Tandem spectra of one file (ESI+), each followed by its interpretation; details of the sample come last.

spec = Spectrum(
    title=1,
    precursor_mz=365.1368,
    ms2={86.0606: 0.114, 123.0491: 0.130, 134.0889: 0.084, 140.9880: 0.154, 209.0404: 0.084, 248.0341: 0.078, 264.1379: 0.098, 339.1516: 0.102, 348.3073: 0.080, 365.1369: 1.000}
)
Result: Best ion formula, uncertain: C20H22NaO5+. This scan alone may not settle the call. Retention 6.5 min.

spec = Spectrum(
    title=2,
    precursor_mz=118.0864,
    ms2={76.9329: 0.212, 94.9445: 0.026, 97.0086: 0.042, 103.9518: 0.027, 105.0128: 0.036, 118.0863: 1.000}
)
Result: Best ion formula, uncertain: C5H12NO2+. Retention 6.6 min.

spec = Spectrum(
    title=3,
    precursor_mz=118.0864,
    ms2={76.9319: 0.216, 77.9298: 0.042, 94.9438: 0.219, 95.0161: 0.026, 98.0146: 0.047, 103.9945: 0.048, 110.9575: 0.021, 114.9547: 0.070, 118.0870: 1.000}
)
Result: Composition C5H12NO2+; not identified further. This scan alone may not settle the call. Retention 6.6 min.

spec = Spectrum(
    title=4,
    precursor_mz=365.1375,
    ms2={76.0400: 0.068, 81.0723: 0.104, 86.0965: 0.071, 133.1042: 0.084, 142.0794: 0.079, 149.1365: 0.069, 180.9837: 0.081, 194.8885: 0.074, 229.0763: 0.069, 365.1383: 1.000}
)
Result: Low-mass fragments fit 86.0965 C5H12N+, 76.0400 C2H6NO2+. Possible markers: 86.0965 (leucine or isoleucine immonium). Retention 6.6 min.

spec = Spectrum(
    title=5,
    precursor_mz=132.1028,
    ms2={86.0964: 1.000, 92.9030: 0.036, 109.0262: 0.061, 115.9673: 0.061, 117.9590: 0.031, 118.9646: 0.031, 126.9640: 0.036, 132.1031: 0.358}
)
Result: Precursor loses CH2O2 to 86.0964. C6H14NO2+; most likely C6H13NO2 as [M+H]+. No structure assigned. This scan alone may not settle the call. (p = 0.93). Retention 6.7 min.
Possible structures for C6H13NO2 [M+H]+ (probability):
- Leucine, CC(C)CC(N)C(=O)O: 47%
- Isoleucine, CCC(C)C(N)C(=O)O: 6%
- something else: 47%

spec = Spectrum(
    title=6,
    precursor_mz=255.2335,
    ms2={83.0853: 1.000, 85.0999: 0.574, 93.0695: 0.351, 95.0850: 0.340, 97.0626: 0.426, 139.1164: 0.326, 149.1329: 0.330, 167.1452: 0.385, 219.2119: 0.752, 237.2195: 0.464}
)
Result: Precursor loses 2 H2O to 219.2119. Assigned ions: 219.2119 C16H27+, 83.0853 C6H11+. Composition C16H31O2+; not identified further. Some main peaks are unassigned, so the spectrum may be mixed. Retention 6.7 min.

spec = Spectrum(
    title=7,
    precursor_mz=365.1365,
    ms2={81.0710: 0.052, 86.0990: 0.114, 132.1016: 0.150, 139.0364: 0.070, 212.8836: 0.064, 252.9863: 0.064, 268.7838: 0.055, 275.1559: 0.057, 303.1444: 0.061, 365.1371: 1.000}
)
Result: Best ion formula, uncertain: C20H22NaO5+. This scan alone may not settle the call. Retention 6.7 min.

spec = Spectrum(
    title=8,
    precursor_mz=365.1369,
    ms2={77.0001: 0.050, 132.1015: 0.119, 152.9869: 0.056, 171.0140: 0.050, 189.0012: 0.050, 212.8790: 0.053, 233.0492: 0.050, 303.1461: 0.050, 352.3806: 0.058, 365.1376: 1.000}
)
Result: Best ion formula, uncertain: C20H22NaO5+. This scan alone may not settle the call. Retention 6.7 min.

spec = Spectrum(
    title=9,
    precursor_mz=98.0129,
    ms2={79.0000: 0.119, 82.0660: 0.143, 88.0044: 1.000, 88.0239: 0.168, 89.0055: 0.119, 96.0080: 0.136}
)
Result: Not annotated. Retention 6.7 min.

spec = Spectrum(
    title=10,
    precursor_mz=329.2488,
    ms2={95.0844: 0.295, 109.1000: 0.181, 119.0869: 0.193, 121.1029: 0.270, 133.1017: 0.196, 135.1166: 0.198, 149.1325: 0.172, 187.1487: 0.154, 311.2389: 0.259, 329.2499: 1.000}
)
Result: Precursor loses H2O to 311.2389. Fragments: 311.2389 C22H31O+, 135.1166 C10H15+. Composition C22H33O2+; not identified further. Retention 6.7 min.

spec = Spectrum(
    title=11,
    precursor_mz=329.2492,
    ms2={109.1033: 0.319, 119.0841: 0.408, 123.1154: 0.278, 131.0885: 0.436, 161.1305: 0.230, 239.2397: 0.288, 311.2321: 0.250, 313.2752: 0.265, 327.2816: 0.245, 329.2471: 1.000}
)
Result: Composition C22H33O2+; not identified further. Some main peaks are unassigned, so the spectrum may be mixed. Retention 6.7 min.

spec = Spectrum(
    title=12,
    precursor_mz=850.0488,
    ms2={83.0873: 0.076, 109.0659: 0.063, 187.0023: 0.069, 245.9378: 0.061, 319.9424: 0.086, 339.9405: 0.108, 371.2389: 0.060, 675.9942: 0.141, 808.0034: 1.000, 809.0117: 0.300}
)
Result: Precursor loses C3H6 to 808.0034. Low-mass fragments fit 109.0659 C7H9O+. Retention 6.8 min.

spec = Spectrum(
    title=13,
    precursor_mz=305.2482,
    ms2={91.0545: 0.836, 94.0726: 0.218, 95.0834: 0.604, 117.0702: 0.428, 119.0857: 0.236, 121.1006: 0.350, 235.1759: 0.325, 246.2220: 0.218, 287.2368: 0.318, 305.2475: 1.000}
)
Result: Precursor loses H2O to 287.2368. Main product ions: 121.1006 C9H13+, 117.0702 C9H9+, 91.0545 C7H7+. Composition C20H33O2+; not identified further. Retention 6.8 min.

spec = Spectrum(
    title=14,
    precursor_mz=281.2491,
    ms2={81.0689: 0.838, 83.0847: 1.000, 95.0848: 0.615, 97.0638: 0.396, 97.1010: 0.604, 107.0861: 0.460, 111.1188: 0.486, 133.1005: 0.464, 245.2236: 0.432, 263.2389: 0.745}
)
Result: Precursor loses H2O to 263.2389. Fragment formulas: 263.2389 C18H31O+, 107.0861 C8H11+, 97.1010 C7H13+. Composition C18H33O2+; not identified further. Retention 6.9 min.

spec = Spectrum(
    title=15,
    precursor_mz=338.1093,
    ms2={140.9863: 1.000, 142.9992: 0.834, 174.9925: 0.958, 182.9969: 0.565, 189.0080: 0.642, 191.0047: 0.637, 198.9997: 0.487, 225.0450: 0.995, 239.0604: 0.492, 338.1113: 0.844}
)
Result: No confident match or formula. Retention 6.9 min.

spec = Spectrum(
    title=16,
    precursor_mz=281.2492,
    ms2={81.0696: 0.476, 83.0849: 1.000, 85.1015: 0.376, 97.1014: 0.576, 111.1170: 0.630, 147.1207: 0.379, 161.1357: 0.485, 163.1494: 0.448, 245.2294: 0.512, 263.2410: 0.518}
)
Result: Composition C18H33O2+; not identified further. This scan alone may not settle the call. Retention 6.9 min.

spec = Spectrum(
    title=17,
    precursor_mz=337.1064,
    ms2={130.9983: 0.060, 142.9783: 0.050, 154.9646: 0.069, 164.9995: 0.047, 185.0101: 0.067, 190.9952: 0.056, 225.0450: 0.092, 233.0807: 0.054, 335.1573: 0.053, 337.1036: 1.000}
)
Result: Best ion formula, uncertain: C18H18NaO5+. This scan alone may not settle the call. Retention 6.9 min.

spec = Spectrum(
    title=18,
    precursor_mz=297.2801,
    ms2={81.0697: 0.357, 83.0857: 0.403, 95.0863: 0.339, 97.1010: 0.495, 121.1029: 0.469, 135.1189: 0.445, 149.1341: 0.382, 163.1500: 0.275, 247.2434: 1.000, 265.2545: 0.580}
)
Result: Precursor loses CH4O to 265.2545. Peaks explained: 265.2545 C18H33O+, 247.2434 C18H31+, 97.1010 C7H13+. C19H37O2+; most likely C19H36O2 as [M+H]+. No structure assigned. Class: Fatty Acyls. (p = 0.84). Retention 7.0 min.

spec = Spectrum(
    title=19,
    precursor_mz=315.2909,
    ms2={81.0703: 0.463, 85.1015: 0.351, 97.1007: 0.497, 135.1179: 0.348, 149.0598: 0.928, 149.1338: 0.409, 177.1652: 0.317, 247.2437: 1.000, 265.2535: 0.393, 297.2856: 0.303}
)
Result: Main product ions: 247.2437 C18H31+, 149.1338 C11H17+, 97.1007 C7H13+, 81.0703 C6H9+. C19H39O3+; most likely C19H38O3 as [M+H]+. No structure assigned. Retention 7.0 min.

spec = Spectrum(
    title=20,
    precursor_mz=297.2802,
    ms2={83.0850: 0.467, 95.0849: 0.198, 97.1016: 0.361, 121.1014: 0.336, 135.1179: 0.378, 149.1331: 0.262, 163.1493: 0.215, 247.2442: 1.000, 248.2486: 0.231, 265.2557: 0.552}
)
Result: Peaks explained: 247.2442 C18H31+, 149.1331 C11H17+, 135.1179 C10H15+, 121.1014 C9H13+, 97.1016 C7H13+, 83.0850 C6H11+. C19H37O2+; most likely C19H36O2 as [M+H]+. No structure assigned. (p = 0.84). Retention 7.0 min.

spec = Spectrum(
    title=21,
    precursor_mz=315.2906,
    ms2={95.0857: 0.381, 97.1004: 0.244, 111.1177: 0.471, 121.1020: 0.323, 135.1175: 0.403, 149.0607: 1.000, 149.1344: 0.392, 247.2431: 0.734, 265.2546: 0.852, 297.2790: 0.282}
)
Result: Precursor loses H2O to 297.2790. Fragment formulas: 265.2546 C18H33O+, 247.2431 C18H31+, 111.1177 C8H15+. C19H39O3+; most likely C19H38O3 as [M+H]+. No structure assigned. Class: Fatty Acyls. (p = 0.98). Retention 7.0 min.
Possible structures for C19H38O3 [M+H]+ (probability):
- methyl 8-hydroxyoctadecanoate, CCCCCCCCCCC(O)CCCCCCC(=O)OC: 6%
- methyl (9R)-9-hydroxyoctadecanoate, CCCCCCCCCC(O)CCCCCCCC(=O)OC: 4%
- methyl 13-hydroxyoctadecanoate, CCCCCC(O)CCCCCCCCCCCC(=O)OC: 3%
- Octadecanoic acid, 7-hydroxy-, methyl ester, CCCCCCCCCCCC(O)CCCCCC(=O)OC: 3%
- something else: 84%

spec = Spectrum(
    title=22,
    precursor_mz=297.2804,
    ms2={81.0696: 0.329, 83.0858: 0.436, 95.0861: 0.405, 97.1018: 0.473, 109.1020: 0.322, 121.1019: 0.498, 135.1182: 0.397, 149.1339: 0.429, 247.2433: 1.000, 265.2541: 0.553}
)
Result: Precursor loses CH4O to 265.2541. Peaks explained: 265.2541 C18H33O+, 247.2433 C18H31+, 149.1339 C11H17+, 121.1019 C9H13+, 97.1018 C7H13+, 83.0858 C6H11+. C19H37O2+; most likely C19H36O2 as [M+H]+. No structure assigned. (p = 0.84). Retention 7.0 min.

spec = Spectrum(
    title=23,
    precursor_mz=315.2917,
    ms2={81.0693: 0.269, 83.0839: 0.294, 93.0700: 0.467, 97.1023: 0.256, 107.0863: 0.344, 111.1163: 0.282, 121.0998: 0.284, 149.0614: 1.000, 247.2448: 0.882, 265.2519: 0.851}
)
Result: Composition C19H39O3+; not identified further. Another ion of the same compound would help confirm this. Retention 7.0 min.

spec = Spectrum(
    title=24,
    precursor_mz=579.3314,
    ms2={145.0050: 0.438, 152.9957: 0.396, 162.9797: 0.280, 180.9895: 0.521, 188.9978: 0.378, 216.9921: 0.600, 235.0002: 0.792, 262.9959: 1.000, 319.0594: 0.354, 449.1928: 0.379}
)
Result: Assigned ions: 449.1928 C20H34O9P+, 262.9959 C8H8O8P+, 235.0002 C7H8O7P+, 180.9895 C4H6O6P+, 152.9957 C3H6O5P+, 145.0050 C5H6O3P+. Best ion formula, uncertain: C28H52O10P+. (p = 0.67). Retention 7.0 min.

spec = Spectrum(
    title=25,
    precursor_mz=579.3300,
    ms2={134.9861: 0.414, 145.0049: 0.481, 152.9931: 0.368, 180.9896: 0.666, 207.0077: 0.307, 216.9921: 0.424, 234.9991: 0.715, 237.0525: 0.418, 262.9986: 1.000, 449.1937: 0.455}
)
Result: Fragment formulas: 449.1937 C20H34O9P+, 180.9896 C4H6O6P+, 145.0049 C5H6O3P+. Best ion formula, uncertain: C28H52O10P+. Retention 7.1 min.

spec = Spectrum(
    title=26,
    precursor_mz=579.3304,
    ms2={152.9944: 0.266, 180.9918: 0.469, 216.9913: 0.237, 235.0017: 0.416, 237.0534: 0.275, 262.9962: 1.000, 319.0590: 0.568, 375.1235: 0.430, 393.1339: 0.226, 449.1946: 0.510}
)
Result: Main product ions: 449.1946 C20H34O9P+, 262.9962 C8H8O8P+, 237.0534 C8H14O6P+, 235.0017 C7H8O7P+. Best ion formula, uncertain: C28H52O10P+. (p = 0.67). Retention 7.1 min.

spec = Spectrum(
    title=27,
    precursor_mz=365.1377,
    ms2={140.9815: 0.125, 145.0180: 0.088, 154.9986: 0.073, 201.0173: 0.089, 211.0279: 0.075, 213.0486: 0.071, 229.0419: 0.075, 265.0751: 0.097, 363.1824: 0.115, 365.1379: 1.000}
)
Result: Composition C20H22NaO5+; not identified further. Another ion of the same compound would help confirm this. Retention 7.1 min.

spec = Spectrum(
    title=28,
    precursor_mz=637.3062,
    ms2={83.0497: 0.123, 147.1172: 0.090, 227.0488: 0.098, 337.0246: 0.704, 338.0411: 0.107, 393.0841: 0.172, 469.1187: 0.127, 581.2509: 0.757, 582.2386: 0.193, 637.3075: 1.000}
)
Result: Fragment formulas: 147.1172 C11H15+, 83.0497 C5H7O+. Tentatively Neomycin, NCC1OC(OC2C(CO)OC(OC3C(O)C(N)CC(N)C3OC3OC(CN)C(O)C(O)C3N)C2O)C(N)C(O)C1O or a related isomer (C23H46N6O13, [M+Na]+). (p = 0.58). Retention 7.1 min.
Possible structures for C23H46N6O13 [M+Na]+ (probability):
- Neomycin, NCC1OC(OC2C(CO)OC(OC3C(O)C(N)CC(N)C3OC3OC(CN)C(O)C(O)C3N)C2O)C(N)C(O)C1O: 58%
- something else: 42%

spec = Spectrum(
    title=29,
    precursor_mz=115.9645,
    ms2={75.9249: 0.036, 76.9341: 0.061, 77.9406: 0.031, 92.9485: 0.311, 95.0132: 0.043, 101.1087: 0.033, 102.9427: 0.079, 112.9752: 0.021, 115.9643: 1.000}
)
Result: Likely inorganic or metal-containing ion. (p = 0.80). Retention 7.1 min.

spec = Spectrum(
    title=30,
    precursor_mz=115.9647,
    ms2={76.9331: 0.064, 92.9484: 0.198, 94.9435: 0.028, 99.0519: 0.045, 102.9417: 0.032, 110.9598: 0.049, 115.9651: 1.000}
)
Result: Likely inorganic or metal-containing ion. (p = 0.80). Retention 7.2 min.

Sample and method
Source: Homo sapiens
Acquired on: maXis
Preparation in this study: Stool extracted with 90% ethanol, diluted 2x, injected in 50% methanol; C18 reversed-phase UHPLC, Bruker maXis Impact QTOF, positive mode LC-MS/MS.
This injection: cesarean delivery: No; extract: 90% ethanol; clinical group: rotavirus vaccine non-responder; material: stool; treatment: antibiotic use: <1 week
Study: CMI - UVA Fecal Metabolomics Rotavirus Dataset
Keywords: CMI, GNPS, Fecal, Metabolomics
Repository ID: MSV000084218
